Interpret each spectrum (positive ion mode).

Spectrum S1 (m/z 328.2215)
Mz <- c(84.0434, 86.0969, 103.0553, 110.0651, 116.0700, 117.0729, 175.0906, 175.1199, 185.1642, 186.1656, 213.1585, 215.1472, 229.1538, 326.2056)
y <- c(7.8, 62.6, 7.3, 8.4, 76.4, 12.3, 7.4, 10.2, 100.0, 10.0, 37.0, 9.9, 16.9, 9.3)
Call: [M+H]+ of C16H29N3O4; a weak lead is Ile-Val-Pro, CCC(C)C(N)C(=O)NC(C(=O)N1CCCC1C(=O)O)C(C)C or something close to it. Likely class: Carboxylic acids and derivatives. tR 104 s.
Ranked candidates for C16H29N3O4 [M+H]+: 0.29 Val-Leu-Pro, CC(C)CC(NC(=O)C(N)C(C)C)C(=O)N1CCCC1C(=O)O; 0.14 Val-Ile-Pro, CCC(C)C(NC(=O)C(N)C(C)C)C(=O)N1CCCC1C(=O)O; 0.06 Ile-Val-Pro, CCC(C)C(N)C(=O)NC(C(=O)N1CCCC1C(=O)O)C(C)C; 0.05 Leu-Val-Pro, CC(C)CC(N)C(=O)NC(C(=O)N1CCCC1C(=O)O)C(C)C; 0.46 none of these
Fragment ions: m/z 84.0434 C4H6NO+; m/z 116.0700 C5H10NO2+; m/z 175.1199 C11H15N2+; m/z 185.1642 C10H21N2O+; m/z 213.1585 C11H21N2O2+; m/z 229.1538 C11H21N2O3+ loss of C5H9NO

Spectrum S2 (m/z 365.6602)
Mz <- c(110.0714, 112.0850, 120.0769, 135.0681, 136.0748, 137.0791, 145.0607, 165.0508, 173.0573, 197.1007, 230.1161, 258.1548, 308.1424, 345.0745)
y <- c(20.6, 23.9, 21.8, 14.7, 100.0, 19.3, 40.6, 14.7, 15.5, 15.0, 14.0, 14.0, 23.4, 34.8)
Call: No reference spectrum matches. Formula: undetermined. tR 107 s.

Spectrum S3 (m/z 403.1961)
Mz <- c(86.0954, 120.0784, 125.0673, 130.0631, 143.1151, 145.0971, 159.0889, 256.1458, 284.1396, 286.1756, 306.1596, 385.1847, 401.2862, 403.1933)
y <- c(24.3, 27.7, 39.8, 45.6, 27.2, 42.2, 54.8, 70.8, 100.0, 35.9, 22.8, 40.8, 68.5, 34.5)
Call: [M+H]+ of C20H26N4O5; a weak lead is CC(O)C(NC(=O)C(Cc1c[nH]c2ccccc12)NC(=O)C1CCCN1)C(=O)O or something close to it. Likely class: Carboxylic acids and derivatives. This scan alone may not settle the call. tR 107 s.
Ranked candidates for C20H26N4O5 [M+H]+: 0.58 CC(O)C(NC(=O)C(Cc1c[nH]c2ccccc12)NC(=O)C1CCCN1)C(=O)O; 0.42 none of these
Fragment ions: m/z 86.0954 C5H12N+; m/z 130.0631 C9H8N+; m/z 159.0889 C10H11N2+; m/z 284.1396 C18H20O3+•; m/z 385.1847 C20H25N4O4+ loss of H2O; m/z 403.1933 precursor

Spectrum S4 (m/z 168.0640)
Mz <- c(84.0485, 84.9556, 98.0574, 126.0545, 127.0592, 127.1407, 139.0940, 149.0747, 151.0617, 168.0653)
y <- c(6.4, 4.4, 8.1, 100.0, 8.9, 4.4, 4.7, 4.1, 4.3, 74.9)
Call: C8H10NO3+; most likely C8H9NO3 as [M+H]+. No structure assigned. This scan alone may not settle the call. tR 108 s.
Fragment ions: m/z 126.0545 C6H8NO2+ loss of C2H2O; m/z 168.0653 precursor

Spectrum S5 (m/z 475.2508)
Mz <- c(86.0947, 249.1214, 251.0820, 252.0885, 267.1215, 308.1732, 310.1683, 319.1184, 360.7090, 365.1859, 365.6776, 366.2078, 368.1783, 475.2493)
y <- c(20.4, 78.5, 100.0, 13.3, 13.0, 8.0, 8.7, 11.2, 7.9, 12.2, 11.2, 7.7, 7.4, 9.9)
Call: Composition C22H36N4NaO6+; not identified further. This scan alone may not settle the call. tR 109 s.
Fragment ions: m/z 86.0947 C5H12N+; m/z 267.1215 C14H19O5+; m/z 308.1732 C19H22N3O+; m/z 310.1683 C13H25N3NaO4+; m/z 365.1859 C16H28N3NaO5+•; m/z 475.2493 precursor

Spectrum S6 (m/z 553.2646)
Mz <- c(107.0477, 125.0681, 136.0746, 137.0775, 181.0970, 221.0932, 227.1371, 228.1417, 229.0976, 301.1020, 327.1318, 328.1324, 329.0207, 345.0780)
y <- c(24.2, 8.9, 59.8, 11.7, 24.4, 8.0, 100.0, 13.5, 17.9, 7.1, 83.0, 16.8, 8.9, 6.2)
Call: C29H37N4O7+; most likely C29H36N4O7 as [M+H]+. No structure assigned. tR 110 s.
Fragment ions: m/z 107.0477 C7H7O+; m/z 136.0746 C8H10NO+; m/z 221.0932 C16H13O+; m/z 227.1371 C11H19N2O3+; m/z 229.0976 C18H13+; m/z 327.1318 C18H19N2O4+; m/z 345.0780 C15H13N4O6+

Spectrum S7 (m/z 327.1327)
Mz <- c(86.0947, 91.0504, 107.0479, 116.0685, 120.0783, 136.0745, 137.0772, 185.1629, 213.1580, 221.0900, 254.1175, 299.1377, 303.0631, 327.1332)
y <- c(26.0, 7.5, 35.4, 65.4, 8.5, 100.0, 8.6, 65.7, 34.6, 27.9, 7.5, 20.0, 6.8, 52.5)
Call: Likely O=C1NC(Cc2ccc(O)cc2)C(=O)NC1Cc1ccc(O)cc1 or a close isomer (C18H18N2O4, [M+H]+). Likely class: Carboxylic acids and derivatives. tR 111 s.
Ranked candidates for C18H18N2O4 [M+H]+: 0.79 O=C1NC(Cc2ccc(O)cc2)C(=O)NC1Cc1ccc(O)cc1; 0.21 none of these
Fragment ions: m/z 86.0947 C5H12N+; m/z 91.0504 C2H7N2O2+; m/z 107.0479 C7H7O+; m/z 116.0685 C5H10NO2+; m/z 136.0745 C8H10NO+; m/z 221.0900 C11H13N2O3+; m/z 299.1377 C17H19N2O3+ loss of CO; m/z 327.1332 precursor

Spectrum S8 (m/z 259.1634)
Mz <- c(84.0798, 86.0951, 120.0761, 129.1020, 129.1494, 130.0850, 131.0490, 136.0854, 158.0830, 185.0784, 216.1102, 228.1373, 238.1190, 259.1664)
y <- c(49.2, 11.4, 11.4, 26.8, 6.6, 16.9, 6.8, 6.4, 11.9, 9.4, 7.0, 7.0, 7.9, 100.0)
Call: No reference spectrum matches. Candidate ion formulas, none certain: C12H23N2O4+ (63% of fragment height). Top candidate: [M+H]+ of C12H22N2O4. If C12H23N2O4+: main product ions: 185.0784 C9H13O4+, 131.0490 C9H7O+, 130.0850 C6H12NO2+, 129.1020 C6H13N2O+, 86.0951 C5H12N+, 84.0798 C5H10N+. tR 111 s.

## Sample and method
Organism listed for the study: Homo sapiens
Acquired on: maXis
Preparation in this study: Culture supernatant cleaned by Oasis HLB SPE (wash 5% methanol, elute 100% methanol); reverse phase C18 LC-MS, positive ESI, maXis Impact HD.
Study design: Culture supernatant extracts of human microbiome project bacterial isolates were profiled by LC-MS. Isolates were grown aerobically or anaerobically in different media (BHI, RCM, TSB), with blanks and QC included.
Material: culture supernatant
Method: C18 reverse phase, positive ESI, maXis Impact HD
Medium: reinforced clostridial medium
Setting: anaerobic
Extract: SPE, 100% methanol elution
Study: HMP cultures full set
Tags: bacteria, cultures, gut
MassIVE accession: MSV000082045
